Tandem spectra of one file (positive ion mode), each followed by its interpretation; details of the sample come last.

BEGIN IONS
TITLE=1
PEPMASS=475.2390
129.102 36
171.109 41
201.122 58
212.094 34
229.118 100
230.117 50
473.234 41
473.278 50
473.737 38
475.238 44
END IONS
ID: Unknown. Elutes at 2.3 min.

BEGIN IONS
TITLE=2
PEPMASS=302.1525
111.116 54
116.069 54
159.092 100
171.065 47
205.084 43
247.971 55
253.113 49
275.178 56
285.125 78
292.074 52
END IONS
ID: Losses from the precursor: NH3 to 285.125. Low-mass fragments fit 116.069 C5H10NO2+, 111.116 C8H15+. Elutes at 2.6 min.

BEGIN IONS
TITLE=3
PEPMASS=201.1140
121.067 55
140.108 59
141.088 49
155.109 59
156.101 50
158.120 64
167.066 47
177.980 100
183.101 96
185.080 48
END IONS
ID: Ion formula C10H17O4+; adduct and structure open. Another ion of the same compound would help confirm this. Much of the strong signal is not assigned to this ion. Elutes at 2.2 min.

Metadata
Species: Homo sapiens
Acquired on: maXis
Sample metadata: time: week 9; material: skin swab, Face; clinical group: healthy; treatment: personal products resumed; method: C18 positive ESI, maXis Q-TOF
Dataset: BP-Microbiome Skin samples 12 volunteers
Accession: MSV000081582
